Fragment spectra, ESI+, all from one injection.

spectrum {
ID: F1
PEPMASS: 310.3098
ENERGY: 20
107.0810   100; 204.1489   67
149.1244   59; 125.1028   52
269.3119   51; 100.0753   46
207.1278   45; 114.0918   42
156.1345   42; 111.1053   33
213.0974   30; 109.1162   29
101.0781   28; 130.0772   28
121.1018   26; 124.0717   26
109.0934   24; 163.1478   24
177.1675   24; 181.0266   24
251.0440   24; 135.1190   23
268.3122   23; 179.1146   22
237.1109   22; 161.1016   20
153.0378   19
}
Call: Small ions: 114.0918 C6H12NO+, 107.0810 C3H11N2O2+. No confident formula. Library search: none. RT = 3.0 min

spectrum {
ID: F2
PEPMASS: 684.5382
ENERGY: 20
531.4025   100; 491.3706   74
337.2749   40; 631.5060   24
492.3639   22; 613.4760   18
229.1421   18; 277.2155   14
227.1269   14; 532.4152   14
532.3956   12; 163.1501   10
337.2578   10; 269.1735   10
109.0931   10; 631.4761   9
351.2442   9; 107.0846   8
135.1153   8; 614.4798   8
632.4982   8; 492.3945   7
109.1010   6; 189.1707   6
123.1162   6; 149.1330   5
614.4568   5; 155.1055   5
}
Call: Small ions: 149.1330 C11H17+, 109.1010 C8H13+. No confident formula. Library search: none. RT = 3.0 min

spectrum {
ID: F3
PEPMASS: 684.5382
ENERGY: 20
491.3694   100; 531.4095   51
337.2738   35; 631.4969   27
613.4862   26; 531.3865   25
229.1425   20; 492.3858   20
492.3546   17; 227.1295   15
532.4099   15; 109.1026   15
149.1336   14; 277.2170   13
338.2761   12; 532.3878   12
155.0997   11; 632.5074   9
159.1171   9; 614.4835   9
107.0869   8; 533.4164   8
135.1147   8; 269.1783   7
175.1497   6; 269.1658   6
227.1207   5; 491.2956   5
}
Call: Ion formula probably C39H74NO8+. RT = 3.0 min

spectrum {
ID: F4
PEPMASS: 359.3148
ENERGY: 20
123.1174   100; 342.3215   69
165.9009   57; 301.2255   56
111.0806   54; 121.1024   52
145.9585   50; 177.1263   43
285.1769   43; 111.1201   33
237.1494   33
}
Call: Ion formula probably C21H43O4+. Much of the strong signal is not assigned to this ion. RT = 3.1 min

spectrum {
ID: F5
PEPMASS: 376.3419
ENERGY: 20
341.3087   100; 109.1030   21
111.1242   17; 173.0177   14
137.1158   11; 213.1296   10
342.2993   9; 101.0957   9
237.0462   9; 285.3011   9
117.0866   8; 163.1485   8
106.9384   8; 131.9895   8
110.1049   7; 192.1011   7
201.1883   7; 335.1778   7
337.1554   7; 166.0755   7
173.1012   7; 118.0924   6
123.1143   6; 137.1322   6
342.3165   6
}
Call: Ion formula probably C21H46NO4+. RT = 3.1 min

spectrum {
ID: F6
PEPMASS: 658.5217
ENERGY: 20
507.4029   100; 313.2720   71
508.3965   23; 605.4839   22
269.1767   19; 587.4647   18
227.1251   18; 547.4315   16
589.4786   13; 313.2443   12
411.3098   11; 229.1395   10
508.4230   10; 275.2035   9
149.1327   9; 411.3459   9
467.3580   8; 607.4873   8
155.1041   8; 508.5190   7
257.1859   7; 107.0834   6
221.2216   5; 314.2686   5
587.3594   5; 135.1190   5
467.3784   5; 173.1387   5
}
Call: Ion formula probably C37H72NO8+. RT = 3.1 min

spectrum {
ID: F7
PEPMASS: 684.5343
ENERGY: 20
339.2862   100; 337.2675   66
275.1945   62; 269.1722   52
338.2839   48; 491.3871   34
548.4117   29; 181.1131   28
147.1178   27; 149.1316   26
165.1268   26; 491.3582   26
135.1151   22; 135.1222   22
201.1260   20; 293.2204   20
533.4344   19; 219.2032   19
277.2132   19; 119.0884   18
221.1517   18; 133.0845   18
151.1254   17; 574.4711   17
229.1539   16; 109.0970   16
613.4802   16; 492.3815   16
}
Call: Small ions: 147.1178 C11H15+. No confident formula. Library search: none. RT = 3.1 min

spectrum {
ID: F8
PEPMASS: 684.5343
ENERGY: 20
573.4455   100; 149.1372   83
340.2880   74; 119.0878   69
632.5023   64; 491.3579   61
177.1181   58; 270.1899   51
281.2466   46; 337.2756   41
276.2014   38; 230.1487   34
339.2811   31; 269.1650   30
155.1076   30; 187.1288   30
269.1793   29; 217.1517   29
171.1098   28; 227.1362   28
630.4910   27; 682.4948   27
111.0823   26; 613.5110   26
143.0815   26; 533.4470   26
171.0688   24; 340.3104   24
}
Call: Small ions: 155.1076 C9H15O2+, 143.0815 C6H11N2O2+. No confident formula. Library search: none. RT = 3.1 min

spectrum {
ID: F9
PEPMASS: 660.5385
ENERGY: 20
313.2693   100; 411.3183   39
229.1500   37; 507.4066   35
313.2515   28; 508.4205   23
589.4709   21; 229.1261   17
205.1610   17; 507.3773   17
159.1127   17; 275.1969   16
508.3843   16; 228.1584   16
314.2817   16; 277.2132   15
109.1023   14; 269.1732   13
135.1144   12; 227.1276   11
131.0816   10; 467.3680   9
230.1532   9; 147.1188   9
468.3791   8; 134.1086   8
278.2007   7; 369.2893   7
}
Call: Small ions: 131.0816 C5H11N2O2+. No confident formula. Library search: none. RT = 3.1 min

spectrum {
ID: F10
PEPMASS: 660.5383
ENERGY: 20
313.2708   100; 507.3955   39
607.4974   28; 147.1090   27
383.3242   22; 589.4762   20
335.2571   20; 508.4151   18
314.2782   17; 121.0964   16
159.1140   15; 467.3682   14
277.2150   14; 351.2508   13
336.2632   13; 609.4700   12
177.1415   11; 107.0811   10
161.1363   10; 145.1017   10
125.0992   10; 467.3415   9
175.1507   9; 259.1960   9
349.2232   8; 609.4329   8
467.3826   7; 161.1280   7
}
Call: Small ions: 145.1017 C11H13+, 107.0811 C3H11N2O2+. No confident formula. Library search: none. RT = 3.1 min

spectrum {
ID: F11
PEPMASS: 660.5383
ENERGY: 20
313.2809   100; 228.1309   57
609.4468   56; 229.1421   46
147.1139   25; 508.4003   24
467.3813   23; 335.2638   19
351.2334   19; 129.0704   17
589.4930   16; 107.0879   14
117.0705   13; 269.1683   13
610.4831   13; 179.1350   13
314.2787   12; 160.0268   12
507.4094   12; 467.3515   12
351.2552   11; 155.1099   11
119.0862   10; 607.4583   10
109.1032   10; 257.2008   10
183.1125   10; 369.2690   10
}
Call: Small ions: 129.0704 C10H9+, 119.0862 C9H11+, 117.0705 C9H9+. No confident formula. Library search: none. RT = 3.1 min

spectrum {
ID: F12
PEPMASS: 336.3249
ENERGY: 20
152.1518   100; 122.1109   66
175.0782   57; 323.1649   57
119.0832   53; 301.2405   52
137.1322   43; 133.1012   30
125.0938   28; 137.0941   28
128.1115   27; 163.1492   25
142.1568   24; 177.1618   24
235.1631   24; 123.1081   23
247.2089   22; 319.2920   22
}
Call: Small ions: 137.1322 C10H17+, 133.1012 C10H13+. No confident formula. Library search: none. RT = 3.2 min

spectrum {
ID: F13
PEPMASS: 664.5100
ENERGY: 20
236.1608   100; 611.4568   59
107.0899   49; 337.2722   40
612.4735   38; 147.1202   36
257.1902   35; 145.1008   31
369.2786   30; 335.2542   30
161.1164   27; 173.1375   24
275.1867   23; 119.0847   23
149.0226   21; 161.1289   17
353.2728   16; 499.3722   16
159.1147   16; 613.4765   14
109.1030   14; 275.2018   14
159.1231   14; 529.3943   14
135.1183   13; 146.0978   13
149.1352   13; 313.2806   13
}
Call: Small ions: 159.1231 C6H15N4O+, 145.1008 C11H13+, 119.0847 C9H11+. No confident formula. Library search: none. RT = 3.2 min

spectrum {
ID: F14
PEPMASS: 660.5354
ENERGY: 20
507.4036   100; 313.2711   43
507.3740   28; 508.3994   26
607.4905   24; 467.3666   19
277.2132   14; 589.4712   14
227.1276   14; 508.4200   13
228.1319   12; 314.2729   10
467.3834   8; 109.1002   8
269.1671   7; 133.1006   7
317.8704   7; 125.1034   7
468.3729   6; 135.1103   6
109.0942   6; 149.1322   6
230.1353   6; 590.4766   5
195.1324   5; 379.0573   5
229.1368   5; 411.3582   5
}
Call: Small ions: 149.1322 C11H17+, 133.1006 C10H13+. No confident formula. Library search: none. RT = 3.2 min

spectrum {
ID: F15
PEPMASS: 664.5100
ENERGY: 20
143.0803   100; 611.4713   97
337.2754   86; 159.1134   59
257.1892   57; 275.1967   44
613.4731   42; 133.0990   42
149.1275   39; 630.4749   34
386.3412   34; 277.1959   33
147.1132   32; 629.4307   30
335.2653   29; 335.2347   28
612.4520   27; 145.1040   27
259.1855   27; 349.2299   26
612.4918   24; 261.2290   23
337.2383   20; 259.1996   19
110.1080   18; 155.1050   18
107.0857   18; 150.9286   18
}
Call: Small ions: 149.1275 C6H17N2O2+, 107.0857 C8H11+. No confident formula. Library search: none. RT = 3.2 min

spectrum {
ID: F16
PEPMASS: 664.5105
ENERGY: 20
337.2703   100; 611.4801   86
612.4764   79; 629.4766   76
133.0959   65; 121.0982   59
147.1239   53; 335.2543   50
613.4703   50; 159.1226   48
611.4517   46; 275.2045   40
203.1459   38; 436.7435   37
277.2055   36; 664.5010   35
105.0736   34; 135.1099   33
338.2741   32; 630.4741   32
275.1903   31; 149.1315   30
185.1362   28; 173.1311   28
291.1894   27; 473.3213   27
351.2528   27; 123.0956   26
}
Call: Precursor loses H2O + NH3 to 629.4766. Small ions: 147.1239 C5H15N4O+. No confident formula. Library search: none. RT = 3.2 min

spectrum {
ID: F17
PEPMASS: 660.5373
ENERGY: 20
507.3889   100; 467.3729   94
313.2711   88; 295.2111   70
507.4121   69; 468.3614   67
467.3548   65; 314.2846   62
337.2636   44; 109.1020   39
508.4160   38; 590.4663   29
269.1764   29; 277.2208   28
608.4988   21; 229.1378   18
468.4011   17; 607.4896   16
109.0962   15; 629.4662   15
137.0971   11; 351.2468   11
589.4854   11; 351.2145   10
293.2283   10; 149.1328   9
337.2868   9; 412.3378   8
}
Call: Small ions: 149.1328 C11H17+, 137.0971 C9H13O+, 109.1020 C8H13+. No confident formula. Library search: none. RT = 3.2 min

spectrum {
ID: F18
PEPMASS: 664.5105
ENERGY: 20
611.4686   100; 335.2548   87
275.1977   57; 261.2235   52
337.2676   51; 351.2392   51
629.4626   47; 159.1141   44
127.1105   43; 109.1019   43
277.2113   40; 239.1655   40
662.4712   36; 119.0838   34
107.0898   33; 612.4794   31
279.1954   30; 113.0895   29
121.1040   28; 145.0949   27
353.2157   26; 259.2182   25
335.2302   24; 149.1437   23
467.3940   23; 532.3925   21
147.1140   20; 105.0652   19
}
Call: Small ions: 109.1019 C8H13+, 105.0652 C3H9N2O2+. No confident formula. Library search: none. RT = 3.2 min

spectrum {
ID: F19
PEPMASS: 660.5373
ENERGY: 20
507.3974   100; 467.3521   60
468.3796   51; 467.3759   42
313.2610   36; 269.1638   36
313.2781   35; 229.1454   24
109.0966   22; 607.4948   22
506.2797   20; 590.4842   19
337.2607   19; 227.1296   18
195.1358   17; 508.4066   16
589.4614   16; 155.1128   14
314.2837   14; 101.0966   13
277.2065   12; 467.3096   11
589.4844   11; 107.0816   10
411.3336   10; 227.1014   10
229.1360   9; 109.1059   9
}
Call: Small ions: 107.0816 C3H11N2O2+, 101.0966 C6H13O+. No confident formula. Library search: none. RT = 3.2 min

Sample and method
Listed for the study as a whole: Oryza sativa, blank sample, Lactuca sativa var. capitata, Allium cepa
Instrument: Waters Xevo G2 Q-Tof
Sample: organism: Glycine max; tissue: seed
Study: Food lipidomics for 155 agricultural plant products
